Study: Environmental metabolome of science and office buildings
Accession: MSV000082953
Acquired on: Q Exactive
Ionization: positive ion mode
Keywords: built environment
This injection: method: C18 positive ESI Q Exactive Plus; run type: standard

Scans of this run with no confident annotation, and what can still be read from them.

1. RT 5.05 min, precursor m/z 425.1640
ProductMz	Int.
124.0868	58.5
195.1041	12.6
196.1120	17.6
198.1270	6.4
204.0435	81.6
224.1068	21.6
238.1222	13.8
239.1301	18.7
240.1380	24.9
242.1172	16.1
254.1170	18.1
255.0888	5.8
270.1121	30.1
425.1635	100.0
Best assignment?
Ranked ion formulas (unconfirmed): C22H25N4O3S+ (93% of fragment height). If right, neutral C22H24N4O3S, [M+H]+. If C22H25N4O3S+: assigned ions: 270.1121 C16H16NO3+, 254.1170 C16H16NO2+, 242.1172 C15H16NO2+, 198.1270 C14H16N+, 124.0868 C6H10N3+. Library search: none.

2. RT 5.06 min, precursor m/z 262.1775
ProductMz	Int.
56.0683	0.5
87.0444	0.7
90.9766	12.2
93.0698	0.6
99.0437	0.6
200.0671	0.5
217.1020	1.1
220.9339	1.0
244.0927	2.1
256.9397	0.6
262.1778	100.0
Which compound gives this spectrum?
Ion formula C14H25NNaO2+; adduct and structure open. This ion alone may not settle the call.

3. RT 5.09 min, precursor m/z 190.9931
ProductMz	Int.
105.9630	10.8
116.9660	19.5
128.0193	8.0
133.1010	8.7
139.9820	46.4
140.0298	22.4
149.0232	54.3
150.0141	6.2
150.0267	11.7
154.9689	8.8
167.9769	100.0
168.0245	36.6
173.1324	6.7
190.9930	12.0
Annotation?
Likely inorganic or metal-containing ion.

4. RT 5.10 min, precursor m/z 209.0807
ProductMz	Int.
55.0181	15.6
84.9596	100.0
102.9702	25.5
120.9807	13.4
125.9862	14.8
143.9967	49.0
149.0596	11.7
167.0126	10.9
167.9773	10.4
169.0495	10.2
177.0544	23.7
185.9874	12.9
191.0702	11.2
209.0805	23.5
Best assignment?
Neutral losses: H2O to 191.0702, CH4O to 177.0544, C2H4O2 to 149.0596. Low-mass fragments fit 169.0495 C8H9O4+, 55.0181 C3H3O+. No formula scored well. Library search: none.

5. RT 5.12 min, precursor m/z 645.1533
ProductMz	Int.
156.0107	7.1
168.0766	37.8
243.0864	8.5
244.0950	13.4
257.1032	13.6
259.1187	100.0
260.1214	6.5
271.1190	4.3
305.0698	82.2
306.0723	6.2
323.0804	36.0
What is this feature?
Tentative composition C26H29N8O8S2+.
Peak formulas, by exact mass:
- 168.0766 C7H10N3O2+
- 156.0107 C6H6NO2S+

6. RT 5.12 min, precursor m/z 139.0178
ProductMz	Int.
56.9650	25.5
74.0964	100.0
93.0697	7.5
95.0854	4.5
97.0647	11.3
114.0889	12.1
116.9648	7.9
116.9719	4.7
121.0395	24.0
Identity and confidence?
No formula scored well. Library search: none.

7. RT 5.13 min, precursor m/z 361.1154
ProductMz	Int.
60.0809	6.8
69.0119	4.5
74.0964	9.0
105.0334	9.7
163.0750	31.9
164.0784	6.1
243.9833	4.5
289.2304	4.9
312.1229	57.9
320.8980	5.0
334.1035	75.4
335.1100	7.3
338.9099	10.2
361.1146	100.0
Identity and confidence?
Neutral losses: HCN to 334.1035. Low-mass fragments fit 74.0964 C4H12N+, 60.0809 C3H10N+. No formula scored well. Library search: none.

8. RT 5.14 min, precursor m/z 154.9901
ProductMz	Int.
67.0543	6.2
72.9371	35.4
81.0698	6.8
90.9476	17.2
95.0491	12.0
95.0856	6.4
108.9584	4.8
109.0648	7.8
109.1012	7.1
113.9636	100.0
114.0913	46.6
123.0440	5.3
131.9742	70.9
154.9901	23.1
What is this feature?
Reads as iron adduct ion (FeC4H7N2O+).

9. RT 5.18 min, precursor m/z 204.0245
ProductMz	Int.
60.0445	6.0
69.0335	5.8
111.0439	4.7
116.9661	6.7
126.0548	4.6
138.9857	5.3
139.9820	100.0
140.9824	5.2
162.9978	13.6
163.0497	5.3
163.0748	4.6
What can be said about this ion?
No formula scored well. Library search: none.

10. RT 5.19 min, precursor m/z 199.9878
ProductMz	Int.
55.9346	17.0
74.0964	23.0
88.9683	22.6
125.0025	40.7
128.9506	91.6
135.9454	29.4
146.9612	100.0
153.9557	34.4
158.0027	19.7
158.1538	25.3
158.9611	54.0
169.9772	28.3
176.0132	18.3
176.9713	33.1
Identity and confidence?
Reads as iron adduct ion (FeC5H8N2O3+).

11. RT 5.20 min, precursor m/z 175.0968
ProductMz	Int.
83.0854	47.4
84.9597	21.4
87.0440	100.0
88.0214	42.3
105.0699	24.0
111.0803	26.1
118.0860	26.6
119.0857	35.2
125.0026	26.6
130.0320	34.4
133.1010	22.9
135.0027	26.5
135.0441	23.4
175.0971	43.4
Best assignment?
Likely formula C8H14O4 ([M+H]+, ion C8H15O4+).

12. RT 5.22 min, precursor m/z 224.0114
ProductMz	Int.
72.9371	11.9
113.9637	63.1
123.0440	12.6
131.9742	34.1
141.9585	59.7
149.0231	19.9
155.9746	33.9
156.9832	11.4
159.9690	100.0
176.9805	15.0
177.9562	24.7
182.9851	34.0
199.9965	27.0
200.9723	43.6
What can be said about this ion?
Reads as iron adduct ion (FeC7H10N3O2+).

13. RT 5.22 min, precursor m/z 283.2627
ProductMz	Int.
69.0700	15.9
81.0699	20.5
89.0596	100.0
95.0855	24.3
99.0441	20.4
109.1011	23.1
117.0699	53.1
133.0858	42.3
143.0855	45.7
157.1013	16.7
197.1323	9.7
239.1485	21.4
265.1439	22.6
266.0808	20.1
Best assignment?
Tentative composition C18H35O2+.

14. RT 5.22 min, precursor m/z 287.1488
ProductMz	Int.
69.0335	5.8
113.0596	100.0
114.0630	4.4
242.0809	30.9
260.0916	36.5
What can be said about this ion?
[M+H]+ of C14H22O6; best candidate, uncertain: C=C(C)C(=O)OCCOCCOCCOC(=O)C(=C)C. This scan alone may not settle the call.
Peak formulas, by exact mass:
- 113.0596 C6H9O2+
- 69.0335 C4H5O+
Ranked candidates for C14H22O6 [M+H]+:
- C=C(C)C(=O)OCCOCCOCCOC(=O)C(=C)C: 62%
- none of these: 38%

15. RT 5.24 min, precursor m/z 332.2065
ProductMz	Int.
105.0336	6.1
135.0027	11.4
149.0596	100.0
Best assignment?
Ranked ion formulas (unconfirmed): C16H30NO6+ (57% of fragment height). If C16H30NO6+: peaks explained: 149.0596 C9H9O2+, 105.0336 C7H5O+. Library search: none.

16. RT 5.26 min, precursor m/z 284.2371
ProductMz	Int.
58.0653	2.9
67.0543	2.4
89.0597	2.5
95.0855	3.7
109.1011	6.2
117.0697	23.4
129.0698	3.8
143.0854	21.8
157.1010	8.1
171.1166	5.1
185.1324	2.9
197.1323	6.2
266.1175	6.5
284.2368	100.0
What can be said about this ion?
Likely formula C20H29N ([M+H]+, ion C20H30N+).
Peak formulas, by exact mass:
- 284.2368 C20H30N+ (precursor)
- 197.1323 C15H17+
- 185.1324 C14H17+
- 171.1166 C13H15+
- 157.1010 C12H13+
- 143.0854 C11H11+
- 129.0698 C10H9+
- 117.0697 C9H9+
- 109.1011 C8H13+
- 95.0855 C7H11+
- 67.0543 C5H7+
- 58.0653 C3H8N+
Ranked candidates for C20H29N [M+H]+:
- CN(C)CCC=C1c2ccccc2CCC2CCCCC12: 28%
- none of these: 72%

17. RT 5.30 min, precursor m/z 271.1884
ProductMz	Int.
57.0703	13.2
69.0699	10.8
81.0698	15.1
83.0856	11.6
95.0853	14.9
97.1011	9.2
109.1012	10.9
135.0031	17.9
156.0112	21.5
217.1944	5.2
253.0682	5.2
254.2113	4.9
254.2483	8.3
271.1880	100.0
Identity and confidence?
Low-mass fragments fit 97.1011 C7H13+, 95.0853 C7H11+, 81.0698 C6H9+, 69.0699 C5H9+, 57.0703 C4H9+. No formula scored well. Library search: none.

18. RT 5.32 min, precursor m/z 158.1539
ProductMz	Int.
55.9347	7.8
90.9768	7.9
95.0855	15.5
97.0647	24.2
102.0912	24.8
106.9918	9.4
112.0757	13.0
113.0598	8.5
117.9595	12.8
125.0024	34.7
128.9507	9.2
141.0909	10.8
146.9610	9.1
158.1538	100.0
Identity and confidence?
Tentative composition C9H20NO+.

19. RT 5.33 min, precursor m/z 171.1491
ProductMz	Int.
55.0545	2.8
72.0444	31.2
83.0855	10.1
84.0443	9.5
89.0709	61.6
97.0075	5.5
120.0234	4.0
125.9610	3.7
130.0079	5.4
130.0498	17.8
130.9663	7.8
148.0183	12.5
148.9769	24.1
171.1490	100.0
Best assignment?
Ion formula C9H19N2O+; adduct and structure open. This scan alone may not settle the call.
Peak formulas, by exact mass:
- 171.1490 C9H19N2O+ (precursor)
- 89.0709 C3H9N2O+
- 84.0443 C4H6NO+
- 83.0855 C6H11+
- 72.0444 C3H6NO+
- 55.0545 C4H7+
Ranked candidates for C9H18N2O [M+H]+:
- 3-Cyclohexyl-1,1-dimethylurea, CN(C)C(=O)NC1CCCCC1: 31%
- none of these: 69%

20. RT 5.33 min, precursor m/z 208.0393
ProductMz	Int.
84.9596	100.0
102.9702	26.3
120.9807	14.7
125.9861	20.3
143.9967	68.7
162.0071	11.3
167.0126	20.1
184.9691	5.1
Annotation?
Reads as calcium adduct ion (CaC7H10N3O2+).

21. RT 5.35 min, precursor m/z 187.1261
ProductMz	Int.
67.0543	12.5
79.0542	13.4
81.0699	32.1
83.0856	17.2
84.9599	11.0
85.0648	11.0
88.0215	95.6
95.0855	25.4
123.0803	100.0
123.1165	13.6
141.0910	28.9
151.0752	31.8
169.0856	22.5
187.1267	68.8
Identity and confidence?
Tentative composition C9H19N2S+.

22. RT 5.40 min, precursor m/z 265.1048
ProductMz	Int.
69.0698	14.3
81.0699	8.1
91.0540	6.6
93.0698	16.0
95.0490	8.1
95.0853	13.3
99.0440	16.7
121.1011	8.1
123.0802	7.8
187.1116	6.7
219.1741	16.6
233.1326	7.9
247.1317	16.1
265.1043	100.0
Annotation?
Tentative composition C12H18NaO5+. May be an in-source fragment.
Peak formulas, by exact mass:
- 265.1043 C12H18NaO5+ (precursor)
- 123.0802 C8H11O+
- 121.1011 C9H13+
- 99.0440 C5H7O2+
- 95.0853 C7H11+
- 95.0490 C6H7O+
- 93.0698 C7H9+
- 91.0540 C7H7+
- 81.0699 C6H9+
- 69.0698 C5H9+

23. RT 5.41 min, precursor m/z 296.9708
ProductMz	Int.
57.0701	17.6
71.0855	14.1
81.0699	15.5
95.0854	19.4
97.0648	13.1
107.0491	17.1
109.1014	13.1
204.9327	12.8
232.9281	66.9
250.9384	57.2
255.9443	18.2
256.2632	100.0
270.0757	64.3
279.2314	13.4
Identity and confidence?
Likely inorganic or metal-containing ion. This scan alone may not settle the call.

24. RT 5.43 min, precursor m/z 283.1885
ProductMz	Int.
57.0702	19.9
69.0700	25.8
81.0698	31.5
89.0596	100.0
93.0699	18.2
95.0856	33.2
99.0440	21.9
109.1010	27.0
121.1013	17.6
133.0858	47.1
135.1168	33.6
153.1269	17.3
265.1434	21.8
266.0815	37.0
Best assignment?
Low-mass fragments fit 153.1269 C10H17O+, 135.1168 C10H15+, 133.0858 C6H13O3+, 109.1010 C8H13+, 99.0440 C5H7O2+, 95.0856 C7H11+, 93.0699 C7H9+, 89.0596 C4H9O2+, 81.0698 C6H9+, 69.0700 C5H9+, 57.0702 C4H9+. Commonly read as 133.0858 (polyethylene glycol unit), 89.0596 (polyethylene glycol unit), though other structures fit. No formula scored well. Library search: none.

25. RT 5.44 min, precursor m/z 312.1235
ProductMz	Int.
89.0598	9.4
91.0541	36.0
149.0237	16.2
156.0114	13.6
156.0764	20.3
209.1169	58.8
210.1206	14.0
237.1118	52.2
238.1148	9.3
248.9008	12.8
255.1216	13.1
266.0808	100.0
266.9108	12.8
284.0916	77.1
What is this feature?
Likely formula C18H17NO4 ([M+H]+, ion C18H18NO4+).
Peak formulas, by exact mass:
- 284.0916 C16H14NO4+
- 266.0808 C16H12NO3+
- 149.0237 C8H5O3+
- 91.0541 C7H7+

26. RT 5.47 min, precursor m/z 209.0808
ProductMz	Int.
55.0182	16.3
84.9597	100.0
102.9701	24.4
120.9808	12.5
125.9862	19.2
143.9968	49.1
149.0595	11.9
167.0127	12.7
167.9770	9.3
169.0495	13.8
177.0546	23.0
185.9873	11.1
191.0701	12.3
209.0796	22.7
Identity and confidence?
Neutral losses: H2O to 191.0701, CH4O to 177.0546, C2H4O2 to 149.0595. Low-mass fragments fit 169.0495 C8H9O4+, 55.0182 C3H3O+. No formula scored well. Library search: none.

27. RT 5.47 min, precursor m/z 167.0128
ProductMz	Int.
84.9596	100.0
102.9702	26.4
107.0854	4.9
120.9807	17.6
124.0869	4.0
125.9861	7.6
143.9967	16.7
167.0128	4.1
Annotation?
Likely inorganic or metal-containing ion.

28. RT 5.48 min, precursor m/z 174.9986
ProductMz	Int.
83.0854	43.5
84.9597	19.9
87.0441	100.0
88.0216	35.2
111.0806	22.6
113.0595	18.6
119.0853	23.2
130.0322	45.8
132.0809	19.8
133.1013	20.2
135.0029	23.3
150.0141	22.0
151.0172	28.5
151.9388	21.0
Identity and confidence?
No formula scored well. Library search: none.

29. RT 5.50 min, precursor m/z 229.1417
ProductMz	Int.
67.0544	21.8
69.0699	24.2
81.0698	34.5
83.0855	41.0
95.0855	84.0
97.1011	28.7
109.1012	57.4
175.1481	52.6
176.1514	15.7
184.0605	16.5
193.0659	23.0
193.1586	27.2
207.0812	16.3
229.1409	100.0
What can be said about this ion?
Low-mass fragments fit 109.1012 C8H13+, 97.1011 C7H13+, 95.0855 C7H11+, 83.0855 C6H11+, 81.0698 C6H9+, 69.0699 C5H9+, 67.0544 C5H7+. No formula scored well. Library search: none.
